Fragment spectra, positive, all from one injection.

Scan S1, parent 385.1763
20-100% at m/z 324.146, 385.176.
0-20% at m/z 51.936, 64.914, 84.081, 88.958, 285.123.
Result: Ion formula probably C21H25N2O5+. This scan alone may not settle the call. It comes off at 2.2 min.
Fragment ions: 84.081: C5H10N+ | 285.123: C16H17N2O3+ loss of C5H8O2 | 324.146: C19H20N2O3+• | 385.176: precursor

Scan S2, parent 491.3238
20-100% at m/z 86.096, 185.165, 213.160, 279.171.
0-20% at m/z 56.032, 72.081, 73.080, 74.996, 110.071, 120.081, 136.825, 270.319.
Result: Tentatively CC(C)CC(N)C(=O)NC(CC(C)C)C(=O)NC(C(=O)NC(Cc1ccccc1)C(=O)O)C(C)C or a related isomer (C26H42N4O5, [M+H]+). Likely class: Polypeptides. It comes off at 3.7 min.
Fragment ions: 72.081: C4H10N+ | 86.096: C5H12N+ | 110.071: C5H8N3+ | 120.081: C8H10N+ | 185.165: C10H21N2O+ | 213.160: C11H21N2O2+ | 279.171: C15H23N2O3+

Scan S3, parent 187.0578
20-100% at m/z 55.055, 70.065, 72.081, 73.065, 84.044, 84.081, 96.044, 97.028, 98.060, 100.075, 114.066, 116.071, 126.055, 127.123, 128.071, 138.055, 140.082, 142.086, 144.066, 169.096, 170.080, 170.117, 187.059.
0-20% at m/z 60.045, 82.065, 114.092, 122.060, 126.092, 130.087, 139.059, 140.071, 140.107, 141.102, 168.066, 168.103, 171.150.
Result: Fragments with one fitting formula: 122.060 C7H8NO+, 114.066 C4H8N3O+, 96.044 C5H6NO+, 84.044 C4H6NO+, 82.065 C5H8N+, 73.065 C4H9O+, 55.055 C4H7+. No confident formula. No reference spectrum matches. It comes off at 0.3 min.

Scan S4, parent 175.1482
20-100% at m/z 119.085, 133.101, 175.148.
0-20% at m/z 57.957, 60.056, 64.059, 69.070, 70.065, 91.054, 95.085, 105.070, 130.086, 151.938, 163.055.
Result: Neutral losses: C3H6 to 133.101, C4H8 to 119.085. Fragments with one fitting formula: 133.101 C10H13+, 119.085 C9H11+, 105.070 C8H9+, 95.085 C7H11+, 91.054 C7H7+, 69.070 C5H9+. No confident formula. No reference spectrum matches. It comes off at 1.0 min.

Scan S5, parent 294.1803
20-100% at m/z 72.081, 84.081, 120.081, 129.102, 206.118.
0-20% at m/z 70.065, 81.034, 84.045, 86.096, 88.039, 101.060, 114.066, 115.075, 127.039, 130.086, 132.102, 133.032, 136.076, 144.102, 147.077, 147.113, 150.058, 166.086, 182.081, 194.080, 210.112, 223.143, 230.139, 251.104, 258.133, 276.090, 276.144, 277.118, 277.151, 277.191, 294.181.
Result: Tentatively Lysylphenylalanine, NCCCCC(N)C(=O)NC(Cc1ccccc1)C(=O)O or a related isomer (C15H23N3O3, [M+H]+). Likely class: Carboxylic acids and derivatives. It comes off at 0.5 min.
Fragment ions: 70.065: C4H8N+ | 72.081: C4H10N+ | 81.034: C5H5O+ | 84.045: C4H6NO+ | 84.081: C5H10N+ | 86.096: C5H12N+ | 88.039: C3H6NO2+ | 101.060: C5H9O2+ loss of C10H15N3O | 114.066: C4H8N3O+ loss of C11H16O2 | 115.075: C6H11O2+ loss of C9H13N3O | 120.081: C8H10N+ loss of C7H14N2O3 | 127.039: C6H7O3+ loss of C9H17N3 | 129.102: C6H13N2O+ loss of C9H11NO2 | 130.086: C6H12NO2+ loss of C9H12N2O | 132.102: C6H14NO2+ loss of C9H10N2O | 144.102: C7H14NO2+ loss of C8H10N2O | 147.077: C5H11N2O3+ loss of C10H13N | 147.113: C6H15N2O2+ loss of C9H9NO | 166.086: C9H12NO2+ loss of C6H12N2O | 206.118: C12H16NO2+ loss of C3H8N2O | 210.112: C11H16NO3+ loss of C4H8N2 | 294.181: precursor
Chance of each structure for C15H23N3O3 [M+H]+: Lysylphenylalanine, NCCCCC(N)C(=O)NC(Cc1ccccc1)C(=O)O (0.58) | phenylalanyllysine, NCCCCC(NC(=O)C(N)Cc1ccccc1)C(=O)O (0.08) | something else (0.34)

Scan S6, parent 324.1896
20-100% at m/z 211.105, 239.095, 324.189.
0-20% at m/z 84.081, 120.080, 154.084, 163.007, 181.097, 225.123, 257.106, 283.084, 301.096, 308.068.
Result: Ion formula probably C14H27N3NaO4+. This scan alone may not settle the call. It comes off at 2.7 min.
Fragment ions: 84.081: C5H10N+ | 120.080: C8H10N+ | 154.084: C6H13NNaO2+ loss of C8H14N2O2 | 181.097: C9H13N2O2+ loss of C5H14NNaO2 | 211.105: C8H16N2NaO3+ loss of C6H11NO | 225.123: C11H17N2O3+ loss of C3H10NNaO | 324.189: precursor

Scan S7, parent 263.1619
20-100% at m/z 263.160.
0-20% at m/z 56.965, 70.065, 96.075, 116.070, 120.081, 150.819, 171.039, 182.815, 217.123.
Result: Fragments with one fitting formula: 70.065 C4H8N+. No confident formula. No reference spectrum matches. It comes off at 3.0 min.

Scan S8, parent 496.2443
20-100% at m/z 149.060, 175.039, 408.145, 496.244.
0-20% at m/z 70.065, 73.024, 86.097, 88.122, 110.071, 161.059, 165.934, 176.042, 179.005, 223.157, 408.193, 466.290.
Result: Likely formula C27H33N3O6 ([M+H]+, ion C27H34N3O6+). This scan alone may not settle the call. It comes off at 2.9 min.
Fragment ions: 70.065: C4H8N+ | 86.097: C5H12N+ | 110.071: C5H8N3+ | 149.060: C9H9O2+ | 161.059: C10H9O2+ | 175.039: C10H7O3+ | 223.157: C13H21NO2+• | 408.145: C23H22NO6+ loss of C4H12N2 | 408.193: C23H26N3O4+ loss of C4H8O2 | 496.244: precursor
Chance of each structure for C27H33N3O6 [M+H]+: COc1c2ccc(c1OC)Oc1cc(ccc1O)C=CC(=O)NCCCNCCCCNC(=O)C=C2 (0.07) | COc1ccc2cc1Oc1cc(cc(OC)c1O)C=CC(=O)NCCCCNCCCNC(=O)C=C2 (0.05) | COc1cc2ccc1Oc1cc(cc(OC)c1O)C=CC(=O)NCCCCNCCCNC(=O)C=C2 (in silico) (0.03) | COc1cc2ccc1Oc1cc(cc(OC)c1O)C=CC(=O)NCCCNCCCCNC(=O)C=C2 (in silico) (0.03) | something else (0.82)

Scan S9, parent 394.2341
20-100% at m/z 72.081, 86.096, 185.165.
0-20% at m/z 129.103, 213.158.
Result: Likely formula C20H31N3O5 ([M+H]+, ion C20H32N3O5+). It comes off at 2.4 min.
Fragment ions: 72.081: C4H10N+ | 86.096: C5H12N+ | 129.103: C6H13N2O+ | 185.165: C10H21N2O+
Chance of each structure for C20H31N3O5 [M+H]+: Ile-Val-Tyr, CCC(C)C(N)C(=O)NC(C(=O)NC(Cc1ccc(O)cc1)C(=O)O)C(C)C (0.30) | Leu-Val-Tyr, CC(C)CC(N)C(=O)NC(C(=O)NC(Cc1ccc(O)cc1)C(=O)O)C(C)C (0.11) | Val-Ile-Tyr, CCC(C)C(NC(=O)C(N)C(C)C)C(=O)NC(Cc1ccc(O)cc1)C(=O)O (0.10) | Val-Leu-Tyr, CC(C)CC(NC(=O)C(N)C(C)C)C(=O)NC(Cc1ccc(O)cc1)C(=O)O (0.06) | something else (0.43)

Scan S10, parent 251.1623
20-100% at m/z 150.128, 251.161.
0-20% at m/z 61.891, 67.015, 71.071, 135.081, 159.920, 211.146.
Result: No confident formula. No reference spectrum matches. It comes off at 2.9 min.

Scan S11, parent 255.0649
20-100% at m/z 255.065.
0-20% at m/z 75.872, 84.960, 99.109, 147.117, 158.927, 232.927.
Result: The ion is C15H11O4+. This scan alone may not settle the call. It comes off at 3.8 min.

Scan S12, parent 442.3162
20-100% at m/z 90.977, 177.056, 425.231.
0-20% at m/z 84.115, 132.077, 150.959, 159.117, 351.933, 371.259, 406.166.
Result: Ion formula probably C24H44NO6+. Much of the strong signal is not assigned to this ion. It comes off at 4.0 min.

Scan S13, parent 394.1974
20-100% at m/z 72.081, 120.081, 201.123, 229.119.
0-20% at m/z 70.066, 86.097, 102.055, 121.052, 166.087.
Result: Tentatively Val-Glu-Phe, CC(C)C(N)C(=O)NC(CCC(=O)O)C(=O)NC(Cc1ccccc1)C(=O)O or a related isomer (C19H27N3O6, [M+H]+). Likely class: Carboxylic acids and derivatives. It comes off at 2.6 min.
Fragment ions: 70.066: C4H8N+ | 72.081: C4H10N+ | 86.097: C5H12N+ | 102.055: C4H8NO2+ | 120.081: C8H10N+ | 166.087: C9H12NO2+ | 201.123: C9H17N2O3+ loss of C10H11NO3
Chance of each structure for C19H27N3O6 [M+H]+: Val-Glu-Phe, CC(C)C(N)C(=O)NC(CCC(=O)O)C(=O)NC(Cc1ccccc1)C(=O)O (0.70) | something else (0.30)

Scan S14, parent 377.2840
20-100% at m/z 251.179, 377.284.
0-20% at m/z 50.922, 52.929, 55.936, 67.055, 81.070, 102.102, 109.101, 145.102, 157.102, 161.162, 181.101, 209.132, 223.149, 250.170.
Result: Ion formula probably C27H37O+. It comes off at 3.4 min.
Fragment ions: 67.055: C5H7+ | 81.070: C6H9+ | 109.101: C8H13+ | 145.102: C11H13+ | 157.102: C12H13+ | 181.101: C14H13+ loss of C13H24O | 209.132: C16H17+ loss of C11H20O | 223.149: C17H19+ loss of C10H18O | 251.179: C19H23+ loss of C8H14O | 377.284: precursor
Chance of each structure for C27H40O3 [M+H-2H2O]+: Calcipotriol, C=C1C(=CC=C2CCCC3(C)C2CCC3C(C)C=CC(O)C2CC2)CC(O)CC1O (0.30) | something else (0.70)

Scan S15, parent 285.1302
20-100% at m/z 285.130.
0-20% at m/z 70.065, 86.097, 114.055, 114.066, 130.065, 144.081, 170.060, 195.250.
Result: Fragments with one fitting formula: 144.081 C10H10N+, 114.066 C4H8N3O+, 70.065 C4H8N+. No confident formula. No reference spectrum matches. It comes off at 2.5 min.

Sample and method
Species: Rattus norvegicus
Mass spectrometer: Q Exactive
Sample metadata: setting: site MI; method: C18 reverse phase, positive mode, Q Exactive; extract: 50% MeOH; material: cecum
Data set: CMI - SEED - Cecum Metabolomics
Keywords: rat, cecum, SEED, CMI
MassIVE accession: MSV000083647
